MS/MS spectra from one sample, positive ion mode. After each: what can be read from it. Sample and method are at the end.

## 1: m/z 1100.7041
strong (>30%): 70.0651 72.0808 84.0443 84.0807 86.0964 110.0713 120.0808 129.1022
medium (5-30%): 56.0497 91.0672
By mass alone: 110.0713 C5H8N3+, 86.0964 C5H12N+, 84.0807 C5H10N+, 84.0443 C4H6NO+, 72.0808 C4H10N+, 70.0651 C4H8N+, 56.0497 C3H6N+. Retention time: 318 s.

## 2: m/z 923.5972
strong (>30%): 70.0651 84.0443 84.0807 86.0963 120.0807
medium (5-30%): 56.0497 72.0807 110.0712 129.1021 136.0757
By mass alone: 110.0712 C5H8N3+, 86.0963 C5H12N+, 84.0807 C5H10N+, 84.0443 C4H6NO+, 72.0807 C4H10N+, 70.0651 C4H8N+, 56.0497 C3H6N+. Retention time: 318 s.

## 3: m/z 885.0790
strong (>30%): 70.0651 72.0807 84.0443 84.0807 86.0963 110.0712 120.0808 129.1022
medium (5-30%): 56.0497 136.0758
By mass alone: 110.0712 C5H8N3+, 86.0963 C5H12N+, 84.0807 C5H10N+, 84.0443 C4H6NO+, 72.0807 C4H10N+, 70.0651 C4H8N+, 56.0497 C3H6N+. Retention time: 319 s.

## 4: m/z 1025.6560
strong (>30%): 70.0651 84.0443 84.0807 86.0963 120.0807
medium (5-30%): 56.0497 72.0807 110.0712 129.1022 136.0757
By mass alone: 110.0712 C5H8N3+, 86.0963 C5H12N+, 84.0807 C5H10N+, 84.0443 C4H6NO+, 72.0807 C4H10N+, 70.0651 C4H8N+, 56.0497 C3H6N+. Retention time: 319 s.

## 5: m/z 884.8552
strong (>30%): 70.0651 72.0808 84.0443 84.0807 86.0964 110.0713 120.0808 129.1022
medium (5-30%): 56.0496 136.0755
By mass alone: 110.0713 C5H8N3+, 86.0964 C5H12N+, 84.0807 C5H10N+, 84.0443 C4H6NO+, 72.0808 C4H10N+, 70.0651 C4H8N+, 56.0496 C3H6N+. Retention time: 319 s.

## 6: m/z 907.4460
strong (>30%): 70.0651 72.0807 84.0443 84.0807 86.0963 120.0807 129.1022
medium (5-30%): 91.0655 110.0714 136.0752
By mass alone: 110.0714 C5H8N3+, 86.0963 C5H12N+, 84.0807 C5H10N+, 84.0443 C4H6NO+, 72.0807 C4H10N+, 70.0651 C4H8N+. Retention time: 320 s.

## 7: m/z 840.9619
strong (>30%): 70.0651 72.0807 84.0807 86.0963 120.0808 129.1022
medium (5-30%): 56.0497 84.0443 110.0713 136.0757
By mass alone: 110.0713 C5H8N3+, 86.0963 C5H12N+, 84.0807 C5H10N+, 84.0443 C4H6NO+, 72.0807 C4H10N+, 70.0651 C4H8N+, 56.0497 C3H6N+. Retention time: 320 s.

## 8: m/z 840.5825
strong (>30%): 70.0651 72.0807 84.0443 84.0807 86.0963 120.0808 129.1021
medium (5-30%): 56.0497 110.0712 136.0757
By mass alone: 110.0712 C5H8N3+, 86.0963 C5H12N+, 84.0807 C5H10N+, 84.0443 C4H6NO+, 72.0807 C4H10N+, 70.0651 C4H8N+, 56.0497 C3H6N+. Retention time: 320 s.

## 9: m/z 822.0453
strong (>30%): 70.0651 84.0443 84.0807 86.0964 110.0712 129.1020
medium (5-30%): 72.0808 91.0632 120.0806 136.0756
By mass alone: 110.0712 C5H8N3+, 86.0964 C5H12N+, 84.0807 C5H10N+, 84.0443 C4H6NO+, 72.0808 C4H10N+, 70.0651 C4H8N+. Retention time: 321 s.

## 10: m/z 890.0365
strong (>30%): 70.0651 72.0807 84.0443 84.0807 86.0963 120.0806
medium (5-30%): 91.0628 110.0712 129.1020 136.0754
By mass alone: 110.0712 C5H8N3+, 86.0963 C5H12N+, 84.0807 C5H10N+, 84.0443 C4H6NO+, 72.0807 C4H10N+, 70.0651 C4H8N+. Retention time: 321 s.

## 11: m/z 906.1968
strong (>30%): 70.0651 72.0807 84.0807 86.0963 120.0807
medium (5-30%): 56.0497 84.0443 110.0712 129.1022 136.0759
By mass alone: 110.0712 C5H8N3+, 86.0963 C5H12N+, 84.0807 C5H10N+, 84.0443 C4H6NO+, 72.0807 C4H10N+, 70.0651 C4H8N+, 56.0497 C3H6N+. Retention time: 321 s.

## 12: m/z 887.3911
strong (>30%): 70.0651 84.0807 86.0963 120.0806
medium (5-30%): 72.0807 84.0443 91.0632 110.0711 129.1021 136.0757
By mass alone: 110.0711 C5H8N3+, 86.0963 C5H12N+, 84.0807 C5H10N+, 84.0443 C4H6NO+, 72.0807 C4H10N+, 70.0651 C4H8N+. Retention time: 322 s.

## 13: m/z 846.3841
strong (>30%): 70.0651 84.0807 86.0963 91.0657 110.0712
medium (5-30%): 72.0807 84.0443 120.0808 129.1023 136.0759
By mass alone: 110.0712 C5H8N3+, 86.0963 C5H12N+, 84.0807 C5H10N+, 84.0443 C4H6NO+, 72.0807 C4H10N+, 70.0651 C4H8N+. Retention time: 323 s.

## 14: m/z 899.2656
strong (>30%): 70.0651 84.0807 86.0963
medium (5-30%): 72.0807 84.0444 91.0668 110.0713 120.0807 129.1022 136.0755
By mass alone: 110.0713 C5H8N3+, 86.0963 C5H12N+, 84.0807 C5H10N+, 84.0444 C4H6NO+, 72.0807 C4H10N+, 70.0651 C4H8N+. Retention time: 323 s.

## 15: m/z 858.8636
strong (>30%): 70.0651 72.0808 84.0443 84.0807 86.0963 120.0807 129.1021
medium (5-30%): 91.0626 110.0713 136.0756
By mass alone: 110.0713 C5H8N3+, 86.0963 C5H12N+, 84.0807 C5H10N+, 84.0443 C4H6NO+, 72.0808 C4H10N+, 70.0651 C4H8N+. Retention time: 323 s.

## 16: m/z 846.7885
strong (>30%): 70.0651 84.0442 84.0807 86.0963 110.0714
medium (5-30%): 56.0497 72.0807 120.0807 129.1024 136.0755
By mass alone: 110.0714 C5H8N3+, 86.0963 C5H12N+, 84.0807 C5H10N+, 84.0442 C4H6NO+, 72.0807 C4H10N+, 70.0651 C4H8N+, 56.0497 C3H6N+. Retention time: 323 s.

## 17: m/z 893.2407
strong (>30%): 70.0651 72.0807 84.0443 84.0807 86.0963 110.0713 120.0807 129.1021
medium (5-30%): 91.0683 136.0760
By mass alone: 110.0713 C5H8N3+, 86.0963 C5H12N+, 84.0807 C5H10N+, 84.0443 C4H6NO+, 72.0807 C4H10N+, 70.0651 C4H8N+. Retention time: 324 s.

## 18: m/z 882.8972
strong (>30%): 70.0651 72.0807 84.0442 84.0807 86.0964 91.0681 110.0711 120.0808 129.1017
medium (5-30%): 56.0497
By mass alone: 110.0711 C5H8N3+, 86.0964 C5H12N+, 84.0807 C5H10N+, 84.0442 C4H6NO+, 72.0807 C4H10N+, 70.0651 C4H8N+, 56.0497 C3H6N+. Retention time: 325 s.

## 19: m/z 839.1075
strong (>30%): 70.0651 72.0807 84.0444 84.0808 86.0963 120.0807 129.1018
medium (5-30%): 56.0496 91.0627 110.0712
By mass alone: 110.0712 C5H8N3+, 86.0963 C5H12N+, 84.0808 C5H10N+, 84.0444 C4H6NO+, 72.0807 C4H10N+, 70.0651 C4H8N+, 56.0496 C3H6N+. Retention time: 325 s.

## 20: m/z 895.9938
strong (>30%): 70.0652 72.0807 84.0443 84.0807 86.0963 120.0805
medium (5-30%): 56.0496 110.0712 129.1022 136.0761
By mass alone: 110.0712 C5H8N3+, 86.0963 C5H12N+, 84.0807 C5H10N+, 84.0443 C4H6NO+, 72.0807 C4H10N+, 70.0652 C4H8N+, 56.0496 C3H6N+. Retention time: 325 s.

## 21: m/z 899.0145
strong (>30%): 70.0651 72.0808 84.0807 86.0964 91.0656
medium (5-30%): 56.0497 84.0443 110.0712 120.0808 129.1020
By mass alone: 110.0712 C5H8N3+, 86.0964 C5H12N+, 84.0807 C5H10N+, 84.0443 C4H6NO+, 72.0808 C4H10N+, 70.0651 C4H8N+, 56.0497 C3H6N+. Retention time: 325 s.

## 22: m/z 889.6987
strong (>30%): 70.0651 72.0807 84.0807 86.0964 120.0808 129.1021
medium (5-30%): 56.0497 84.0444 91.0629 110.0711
By mass alone: 110.0711 C5H8N3+, 86.0964 C5H12N+, 84.0807 C5H10N+, 84.0444 C4H6NO+, 72.0807 C4H10N+, 70.0651 C4H8N+, 56.0497 C3H6N+. Retention time: 326 s.

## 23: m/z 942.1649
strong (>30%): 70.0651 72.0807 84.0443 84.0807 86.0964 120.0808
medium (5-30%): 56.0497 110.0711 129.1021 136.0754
By mass alone: 110.0711 C5H8N3+, 86.0964 C5H12N+, 84.0807 C5H10N+, 84.0443 C4H6NO+, 72.0807 C4H10N+, 70.0651 C4H8N+, 56.0497 C3H6N+. Retention time: 327 s.

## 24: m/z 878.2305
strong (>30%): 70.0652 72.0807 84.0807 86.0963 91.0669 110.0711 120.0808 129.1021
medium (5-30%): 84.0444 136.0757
By mass alone: 110.0711 C5H8N3+, 86.0963 C5H12N+, 84.0807 C5H10N+, 84.0444 C4H6NO+, 72.0807 C4H10N+, 70.0652 C4H8N+. Retention time: 329 s.

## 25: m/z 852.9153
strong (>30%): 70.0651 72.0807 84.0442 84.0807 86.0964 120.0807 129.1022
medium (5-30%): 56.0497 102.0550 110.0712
By mass alone: 110.0712 C5H8N3+, 102.0550 C4H8NO2+, 86.0964 C5H12N+, 84.0807 C5H10N+, 84.0442 C4H6NO+, 72.0807 C4H10N+, 70.0651 C4H8N+, 56.0497 C3H6N+. Retention time: 329 s.

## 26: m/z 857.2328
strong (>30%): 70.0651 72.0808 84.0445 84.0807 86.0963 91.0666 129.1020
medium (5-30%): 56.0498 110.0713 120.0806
By mass alone: 110.0713 C5H8N3+, 86.0963 C5H12N+, 84.0807 C5H10N+, 84.0445 C4H6NO+, 72.0808 C4H10N+, 70.0651 C4H8N+, 56.0498 C3H6N+. Retention time: 330 s.

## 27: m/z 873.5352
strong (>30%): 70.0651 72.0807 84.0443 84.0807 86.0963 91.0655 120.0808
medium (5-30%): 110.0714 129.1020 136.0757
By mass alone: 110.0714 C5H8N3+, 86.0963 C5H12N+, 84.0807 C5H10N+, 84.0443 C4H6NO+, 72.0807 C4H10N+, 70.0651 C4H8N+. Retention time: 331 s.

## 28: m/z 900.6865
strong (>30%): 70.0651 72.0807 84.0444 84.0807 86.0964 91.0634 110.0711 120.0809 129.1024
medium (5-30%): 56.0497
By mass alone: 110.0711 C5H8N3+, 86.0964 C5H12N+, 84.0807 C5H10N+, 84.0444 C4H6NO+, 72.0807 C4H10N+, 70.0651 C4H8N+, 56.0497 C3H6N+. Retention time: 331 s.

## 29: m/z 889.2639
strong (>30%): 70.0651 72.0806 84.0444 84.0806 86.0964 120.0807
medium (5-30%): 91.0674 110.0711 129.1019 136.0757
By mass alone: 110.0711 C5H8N3+, 86.0964 C5H12N+, 84.0806 C5H10N+, 84.0444 C4H6NO+, 72.0806 C4H10N+, 70.0651 C4H8N+. Retention time: 333 s.

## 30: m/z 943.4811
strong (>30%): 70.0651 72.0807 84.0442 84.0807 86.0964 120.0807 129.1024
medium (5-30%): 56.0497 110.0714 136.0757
By mass alone: 110.0714 C5H8N3+, 86.0964 C5H12N+, 84.0807 C5H10N+, 84.0442 C4H6NO+, 72.0807 C4H10N+, 70.0651 C4H8N+, 56.0497 C3H6N+. Retention time: 333 s.

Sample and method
Organism or sample type: Mus musculus
MS platform: Q Exactive
Preparation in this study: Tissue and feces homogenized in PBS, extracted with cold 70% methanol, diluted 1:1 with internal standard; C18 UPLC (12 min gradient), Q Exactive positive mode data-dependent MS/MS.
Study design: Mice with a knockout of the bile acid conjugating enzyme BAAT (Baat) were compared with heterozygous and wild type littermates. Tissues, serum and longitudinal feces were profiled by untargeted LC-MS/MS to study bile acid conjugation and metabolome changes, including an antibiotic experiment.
Genotype: Baat knockout
Material: feces
Extract: 70% methanol
Title: BAAT knockout mouse metabolome
Accession: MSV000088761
